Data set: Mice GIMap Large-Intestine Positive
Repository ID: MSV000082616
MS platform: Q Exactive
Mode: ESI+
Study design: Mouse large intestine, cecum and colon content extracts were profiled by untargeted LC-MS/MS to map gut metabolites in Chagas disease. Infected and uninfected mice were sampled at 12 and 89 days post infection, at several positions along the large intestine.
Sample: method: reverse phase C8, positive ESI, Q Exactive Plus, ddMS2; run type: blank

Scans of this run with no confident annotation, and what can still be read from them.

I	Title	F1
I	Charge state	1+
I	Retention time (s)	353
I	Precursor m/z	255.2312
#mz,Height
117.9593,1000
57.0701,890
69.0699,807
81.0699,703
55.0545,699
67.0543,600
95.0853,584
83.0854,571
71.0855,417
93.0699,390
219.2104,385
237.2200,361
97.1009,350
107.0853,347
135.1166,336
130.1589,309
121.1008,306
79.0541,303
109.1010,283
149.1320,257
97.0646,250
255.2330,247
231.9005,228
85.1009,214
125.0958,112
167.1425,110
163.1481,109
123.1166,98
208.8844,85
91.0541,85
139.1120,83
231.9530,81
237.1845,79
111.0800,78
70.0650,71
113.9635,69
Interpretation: Composition C16H31O2+; not identified further. Likely class: Fatty Acyls.
Annotated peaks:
  m/z 255.2330 precursor
  m/z 237.2200 C16H29O+
  m/z 219.2104 C16H27+
  m/z 167.1425 C11H19O+
  m/z 139.1120 C9H15O+
  m/z 135.1166 C10H15+
  m/z 125.0958 C8H13O+
  m/z 123.1166 C9H15+
  m/z 121.1008 C9H13+
  m/z 111.0800 C7H11O+
  m/z 109.1010 C8H13+
  m/z 107.0853 C8H11+
  m/z 97.1009 C7H13+
  m/z 97.0646 C6H9O+
  m/z 95.0853 C7H11+
  m/z 93.0699 C7H9+
  m/z 91.0541 C7H7+
  m/z 85.1009 C6H13+
  m/z 83.0854 C6H11+
  m/z 81.0699 C6H9+
  m/z 79.0541 C6H7+
  m/z 71.0855 C5H11+
  m/z 69.0699 C5H9+
  m/z 67.0543 C5H7+
  m/z 57.0701 C4H9+
  m/z 55.0545 C4H7+

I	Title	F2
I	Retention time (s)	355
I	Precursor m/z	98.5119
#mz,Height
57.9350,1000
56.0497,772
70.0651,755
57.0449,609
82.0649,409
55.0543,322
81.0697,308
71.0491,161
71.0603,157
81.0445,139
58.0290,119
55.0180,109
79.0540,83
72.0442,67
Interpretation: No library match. Formula: undetermined.

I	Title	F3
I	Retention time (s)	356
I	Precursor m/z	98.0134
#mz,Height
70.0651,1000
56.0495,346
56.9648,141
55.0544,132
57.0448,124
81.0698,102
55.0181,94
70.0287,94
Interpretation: Reads as inorganic or metal-containing ion. A better scan would help confirm this.

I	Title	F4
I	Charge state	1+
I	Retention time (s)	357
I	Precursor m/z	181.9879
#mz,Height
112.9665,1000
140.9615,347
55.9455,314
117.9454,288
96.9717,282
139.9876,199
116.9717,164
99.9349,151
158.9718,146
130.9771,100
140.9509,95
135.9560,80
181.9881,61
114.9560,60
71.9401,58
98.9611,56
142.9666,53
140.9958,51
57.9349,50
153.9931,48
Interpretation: Reads as inorganic or metal-containing ion.

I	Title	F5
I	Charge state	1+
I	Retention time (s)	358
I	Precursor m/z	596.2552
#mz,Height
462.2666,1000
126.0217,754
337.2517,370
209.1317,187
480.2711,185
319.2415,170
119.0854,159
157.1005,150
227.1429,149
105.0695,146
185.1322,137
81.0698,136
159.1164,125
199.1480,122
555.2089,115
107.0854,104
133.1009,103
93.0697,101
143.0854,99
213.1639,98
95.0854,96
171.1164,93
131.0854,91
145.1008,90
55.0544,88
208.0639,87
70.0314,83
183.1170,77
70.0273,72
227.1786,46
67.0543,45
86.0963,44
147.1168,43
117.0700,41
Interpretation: Ion formula probably C26H46NO10S2+. Likely class: Steroids and steroid derivatives.
Annotated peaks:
  m/z 480.2711 C26H40O8+•
  m/z 337.2517 C24H33O+
  m/z 319.2415 C24H31+
  m/z 227.1786 C17H23+
  m/z 227.1429 C16H19O+
  m/z 213.1639 C16H21+
  m/z 209.1317 C16H17+
  m/z 208.0639 C7H14NO4S+
  m/z 199.1480 C15H19+
  m/z 185.1322 C14H17+
  m/z 183.1170 C14H15+
  m/z 171.1164 C13H15+
  m/z 159.1164 C12H15+
  m/z 157.1005 C12H13+
  m/z 147.1168 C11H15+
  m/z 145.1008 C11H13+
  m/z 143.0854 C11H11+
  m/z 133.1009 C10H13+
  m/z 131.0854 C10H11+
  m/z 126.0217 C2H8NO3S+
  m/z 119.0854 C9H11+
  m/z 117.0700 C9H9+
  m/z 107.0854 C8H11+
  m/z 105.0695 C8H9+
  m/z 95.0854 C7H11+
  m/z 93.0697 C7H9+
  m/z 86.0963 C5H12N+
  m/z 81.0698 C6H9+
  m/z 67.0543 C5H7+
  m/z 55.0544 C4H7+

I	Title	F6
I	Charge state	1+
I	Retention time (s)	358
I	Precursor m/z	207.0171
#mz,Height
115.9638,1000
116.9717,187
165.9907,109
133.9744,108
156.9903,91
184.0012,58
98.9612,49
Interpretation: Reads as inorganic or metal-containing ion.

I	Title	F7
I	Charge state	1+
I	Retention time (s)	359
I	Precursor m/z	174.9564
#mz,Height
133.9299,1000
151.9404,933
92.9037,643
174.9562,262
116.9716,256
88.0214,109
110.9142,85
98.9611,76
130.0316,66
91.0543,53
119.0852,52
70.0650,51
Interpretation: Reads as inorganic or metal-containing ion.

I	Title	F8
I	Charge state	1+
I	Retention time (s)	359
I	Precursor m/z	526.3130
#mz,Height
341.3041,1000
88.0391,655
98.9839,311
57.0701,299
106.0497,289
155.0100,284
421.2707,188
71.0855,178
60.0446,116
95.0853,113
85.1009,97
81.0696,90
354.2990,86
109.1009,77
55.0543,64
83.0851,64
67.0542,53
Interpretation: Tentatively the lipid LPS 18:0 (C24H48NO9P, [M+H]+).
Annotated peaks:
  m/z 421.2707 C21H42O6P+
  m/z 354.2990 C21H40NO3+
  m/z 341.3041 C21H41O3+
  m/z 155.0100 C3H8O5P+
  m/z 109.1009 C8H13+
  m/z 106.0497 C3H8NO3+
  m/z 98.9839 H4O4P+
  m/z 95.0853 C7H11+
  m/z 88.0391 C3H6NO2+
  m/z 85.1009 C6H13+
  m/z 83.0851 C6H11+
  m/z 81.0696 C6H9+
  m/z 71.0855 C5H11+
  m/z 67.0542 C5H7+
  m/z 60.0446 C2H6NO+
  m/z 57.0701 C4H9+
  m/z 55.0543 C4H7+

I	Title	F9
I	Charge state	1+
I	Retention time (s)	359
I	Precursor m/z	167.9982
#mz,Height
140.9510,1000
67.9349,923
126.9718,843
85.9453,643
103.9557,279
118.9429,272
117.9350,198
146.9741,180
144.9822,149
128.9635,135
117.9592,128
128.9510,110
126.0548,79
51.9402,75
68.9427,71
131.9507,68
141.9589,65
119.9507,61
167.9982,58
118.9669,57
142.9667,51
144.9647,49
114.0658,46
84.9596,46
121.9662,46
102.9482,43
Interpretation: Reads as inorganic or metal-containing ion.

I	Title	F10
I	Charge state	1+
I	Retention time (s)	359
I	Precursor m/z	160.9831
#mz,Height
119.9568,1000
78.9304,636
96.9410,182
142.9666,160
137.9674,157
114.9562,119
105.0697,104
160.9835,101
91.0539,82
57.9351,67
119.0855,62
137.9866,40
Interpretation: Reads as inorganic or metal-containing ion.

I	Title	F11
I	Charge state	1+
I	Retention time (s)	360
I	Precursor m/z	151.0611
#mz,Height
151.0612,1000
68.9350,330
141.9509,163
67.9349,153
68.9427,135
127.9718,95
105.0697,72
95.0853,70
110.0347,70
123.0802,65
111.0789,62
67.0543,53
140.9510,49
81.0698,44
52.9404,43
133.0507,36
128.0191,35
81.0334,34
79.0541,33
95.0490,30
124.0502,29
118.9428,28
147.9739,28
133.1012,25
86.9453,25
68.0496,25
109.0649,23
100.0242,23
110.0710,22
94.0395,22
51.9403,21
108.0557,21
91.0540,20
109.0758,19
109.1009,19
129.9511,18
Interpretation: Likely formula C6H6N4O ([M+H]+, ion C6H7N4O+).

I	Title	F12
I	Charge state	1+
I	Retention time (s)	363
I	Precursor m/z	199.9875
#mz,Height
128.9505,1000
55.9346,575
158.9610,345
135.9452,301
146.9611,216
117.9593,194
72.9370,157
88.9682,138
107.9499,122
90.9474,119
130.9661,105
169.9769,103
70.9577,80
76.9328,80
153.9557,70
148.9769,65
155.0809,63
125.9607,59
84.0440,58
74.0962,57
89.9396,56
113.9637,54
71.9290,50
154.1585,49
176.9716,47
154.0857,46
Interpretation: Reads as inorganic or metal-containing ion.

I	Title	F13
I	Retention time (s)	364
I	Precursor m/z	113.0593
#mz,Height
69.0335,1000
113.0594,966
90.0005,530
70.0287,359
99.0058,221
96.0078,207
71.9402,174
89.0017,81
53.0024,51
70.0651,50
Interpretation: Composition C6H9O2+; not identified further.

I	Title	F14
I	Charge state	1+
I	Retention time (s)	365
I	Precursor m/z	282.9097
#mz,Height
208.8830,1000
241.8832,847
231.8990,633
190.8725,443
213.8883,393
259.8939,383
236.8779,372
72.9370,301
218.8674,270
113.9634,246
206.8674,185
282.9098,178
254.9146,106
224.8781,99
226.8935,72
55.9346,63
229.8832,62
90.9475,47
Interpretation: Reads as inorganic or metal-containing ion.

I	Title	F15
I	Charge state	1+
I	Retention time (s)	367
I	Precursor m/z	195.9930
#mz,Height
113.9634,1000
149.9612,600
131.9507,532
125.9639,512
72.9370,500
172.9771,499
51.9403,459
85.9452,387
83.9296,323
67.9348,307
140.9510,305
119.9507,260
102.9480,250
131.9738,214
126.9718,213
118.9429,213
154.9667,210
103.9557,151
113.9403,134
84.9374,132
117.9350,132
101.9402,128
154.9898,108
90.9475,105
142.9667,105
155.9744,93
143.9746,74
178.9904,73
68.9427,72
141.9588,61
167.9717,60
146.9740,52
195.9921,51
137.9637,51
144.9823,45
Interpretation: Reads as inorganic or metal-containing ion.

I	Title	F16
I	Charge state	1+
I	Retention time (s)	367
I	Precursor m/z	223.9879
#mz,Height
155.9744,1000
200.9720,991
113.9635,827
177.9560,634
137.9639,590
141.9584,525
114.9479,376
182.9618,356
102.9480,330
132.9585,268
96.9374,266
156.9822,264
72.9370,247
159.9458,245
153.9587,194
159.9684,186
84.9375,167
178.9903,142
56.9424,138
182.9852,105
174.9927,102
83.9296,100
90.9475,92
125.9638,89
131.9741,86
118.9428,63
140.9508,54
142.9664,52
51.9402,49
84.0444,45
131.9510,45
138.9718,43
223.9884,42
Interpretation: Reads as inorganic or metal-containing ion.
